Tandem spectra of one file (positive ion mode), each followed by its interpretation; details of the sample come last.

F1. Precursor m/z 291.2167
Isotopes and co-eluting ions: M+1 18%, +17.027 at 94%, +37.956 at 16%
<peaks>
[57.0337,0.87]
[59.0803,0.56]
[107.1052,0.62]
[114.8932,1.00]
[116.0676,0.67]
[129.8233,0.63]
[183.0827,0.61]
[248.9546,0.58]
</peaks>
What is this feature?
Composition C15H31O5+; not identified further. A better scan would help confirm this. Some main peaks are unassigned, so the spectrum may be mixed. RT 0.1 min. Energy setting: 35.

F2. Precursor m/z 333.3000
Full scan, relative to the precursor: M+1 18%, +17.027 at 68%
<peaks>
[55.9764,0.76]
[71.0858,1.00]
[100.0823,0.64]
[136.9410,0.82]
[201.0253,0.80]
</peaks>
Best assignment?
Ion formula probably C19H41O4+. Some main peaks are unassigned, so the spectrum may be mixed. RT 0.1 min. Energy setting: 35.

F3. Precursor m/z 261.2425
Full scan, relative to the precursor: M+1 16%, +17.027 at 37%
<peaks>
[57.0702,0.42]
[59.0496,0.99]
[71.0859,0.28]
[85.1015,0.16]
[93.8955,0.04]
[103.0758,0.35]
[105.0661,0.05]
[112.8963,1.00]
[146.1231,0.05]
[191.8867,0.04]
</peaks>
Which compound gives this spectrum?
C15H33O3+; most likely C15H32O3 as [M+H]+. No structure assigned. Class: Organooxygen compounds. Estimated probability 0.96. RT 0.1 min. Energy setting: 35.
Peak formulas, by exact mass: 57.0702 C4H9+; 59.0496 C3H7O+; 71.0859 C5H11+; 85.1015 C6H13+; 103.0758 C5H11O2+
Chance of each structure for C15H32O3 [M+H]+: 1-[2-(2-methoxyethoxy)ethoxy]decane, CCCCCCCCCCOCCOCCOC: 0.45; not listed: 0.55

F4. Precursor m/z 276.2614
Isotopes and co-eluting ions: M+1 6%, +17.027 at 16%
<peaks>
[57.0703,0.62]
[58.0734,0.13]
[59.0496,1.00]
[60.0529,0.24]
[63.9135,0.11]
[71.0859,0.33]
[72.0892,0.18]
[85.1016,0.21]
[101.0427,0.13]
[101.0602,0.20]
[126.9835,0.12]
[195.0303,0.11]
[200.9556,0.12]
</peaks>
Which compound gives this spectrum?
C16H35O3+; most likely C16H34O3 as [M+H]+. No structure assigned. The selected precursor is its M+1 isotope peak. Estimated probability 0.91. RT 0.1 min. Energy setting: 35.

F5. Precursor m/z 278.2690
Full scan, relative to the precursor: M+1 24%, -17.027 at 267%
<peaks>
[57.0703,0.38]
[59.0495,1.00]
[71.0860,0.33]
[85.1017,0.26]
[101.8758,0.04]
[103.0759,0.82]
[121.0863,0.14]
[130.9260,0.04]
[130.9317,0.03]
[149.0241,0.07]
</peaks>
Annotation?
[M+NH4]+ of C15H32O3; a weak lead is 1-[2-(2-methoxyethoxy)ethoxy]decane, CCCCCCCCCCOCCOCCOC or something close to it. Class: Organooxygen compounds. Estimated probability 0.52. RT 0.1 min. Energy setting: 35.
Peak formulas, by exact mass: 57.0703 C4H9+; 59.0495 C3H7O+; 71.0860 C5H11+; 85.1017 C6H13+; 103.0759 C5H11O2+; 121.0863 C5H13O3+
Chance of each structure for C15H32O3 [M+NH4]+: 1-[2-(2-methoxyethoxy)ethoxy]decane, CCCCCCCCCCOCCOCCOC: 0.52; 2-(1-decoxypropan-2-yloxy)ethanol, CCCCCCCCCCOCC(C)OCCO: 0.04; not listed: 0.44

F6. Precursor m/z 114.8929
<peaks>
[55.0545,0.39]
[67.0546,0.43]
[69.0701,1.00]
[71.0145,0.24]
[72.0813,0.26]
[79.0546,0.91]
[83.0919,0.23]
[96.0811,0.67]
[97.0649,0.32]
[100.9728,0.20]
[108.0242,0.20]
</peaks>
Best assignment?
Unknown. RT 0.1 min. Energy setting: 35.

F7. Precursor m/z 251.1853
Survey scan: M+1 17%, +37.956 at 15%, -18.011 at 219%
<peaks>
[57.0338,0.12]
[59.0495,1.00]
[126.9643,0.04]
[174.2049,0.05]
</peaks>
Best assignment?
Tentatively Tetrapropylene glycol, CC(O)COC(C)COC(C)COC(C)CO (C12H26O5, [M+H]+). Class: Organooxygen compounds. Estimated probability 0.56. RT 0.1 min. Energy setting: 35.
Peak formulas, by exact mass: 57.0338 C3H5O+; 59.0495 C3H7O+
Chance of each structure for C12H26O5 [M+H]+: Tetrapropylene glycol, CC(O)COC(C)COC(C)COC(C)CO: 0.56; CC(O)COC(C)COCC(C)OCC(C)O: 0.09; CCC(O)OC(C)COCC(C)OC(O)CC: 0.06; not listed: 0.29

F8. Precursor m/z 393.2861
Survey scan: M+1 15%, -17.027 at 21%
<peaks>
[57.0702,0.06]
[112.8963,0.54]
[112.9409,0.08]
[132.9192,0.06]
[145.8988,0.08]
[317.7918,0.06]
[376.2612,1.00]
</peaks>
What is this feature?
Neutral losses: NH3 to 376.2612. RT 0.1 min. Energy setting: 35.

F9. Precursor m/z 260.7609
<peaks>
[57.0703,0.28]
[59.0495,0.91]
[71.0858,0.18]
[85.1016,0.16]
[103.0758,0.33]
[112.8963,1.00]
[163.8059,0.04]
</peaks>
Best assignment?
No annotation. The spectrum may be mixed. RT 0.1 min. Energy setting: 35.

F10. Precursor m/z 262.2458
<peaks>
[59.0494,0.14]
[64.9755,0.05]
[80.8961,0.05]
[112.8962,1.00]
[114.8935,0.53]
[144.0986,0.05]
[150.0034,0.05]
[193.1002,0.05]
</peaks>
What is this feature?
Composition C15H33O3+; not identified further. The selected precursor is its M+1 isotope peak. The spectrum may be mixed. RT 0.1 min. Energy setting: 35.

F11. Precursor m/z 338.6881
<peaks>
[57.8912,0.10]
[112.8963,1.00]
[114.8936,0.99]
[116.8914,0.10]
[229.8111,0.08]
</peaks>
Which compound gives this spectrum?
Likely inorganic or metal-containing ion. A better scan would help confirm this. Estimated probability 0.78. RT 0.1 min. Energy setting: 35.

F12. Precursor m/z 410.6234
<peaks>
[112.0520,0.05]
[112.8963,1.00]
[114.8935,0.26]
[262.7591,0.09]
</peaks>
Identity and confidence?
Likely inorganic or metal-containing ion. A better scan would help confirm this. Estimated probability 0.78. RT 0.2 min. Energy setting: 35.

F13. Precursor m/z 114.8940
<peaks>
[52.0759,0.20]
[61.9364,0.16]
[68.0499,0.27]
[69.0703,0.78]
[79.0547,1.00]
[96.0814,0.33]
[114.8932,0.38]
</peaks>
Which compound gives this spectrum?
No annotation. RT 0.2 min. Energy setting: 35.

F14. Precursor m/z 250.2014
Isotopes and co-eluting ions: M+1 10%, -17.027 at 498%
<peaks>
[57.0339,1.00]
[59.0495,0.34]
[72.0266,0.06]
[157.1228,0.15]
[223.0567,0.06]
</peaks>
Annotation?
C12H28NO4+; most likely C12H24O4 as [M+NH4]+. No structure assigned. Class: Organooxygen compounds. Estimated probability 0.82. RT 0.2 min. Energy setting: 35.
Peak formulas, by exact mass: 57.0339 C3H5O+; 59.0495 C3H7O+; 157.1228 C9H17O2+ (loss of C3H11NO2)
Chance of each structure for C12H24O4 [M+NH4]+: C=CCOCC(C)OCC(C)OCC(C)O: 0.25; 2-[2-(2-prop-2-enoxypropoxy)propoxy]propan-1-ol, C=CCOC(C)COC(C)COC(C)CO: 0.10; not listed: 0.65

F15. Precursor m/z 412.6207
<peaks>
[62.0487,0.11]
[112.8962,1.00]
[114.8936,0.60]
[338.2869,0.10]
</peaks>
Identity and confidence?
Likely inorganic or metal-containing ion. Estimated probability 0.65. RT 0.2 min. Energy setting: 35.

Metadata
Organism or sample type: Vibrio cholerae
Mass spectrometer: Thermo Fusion Orbitrap
Sample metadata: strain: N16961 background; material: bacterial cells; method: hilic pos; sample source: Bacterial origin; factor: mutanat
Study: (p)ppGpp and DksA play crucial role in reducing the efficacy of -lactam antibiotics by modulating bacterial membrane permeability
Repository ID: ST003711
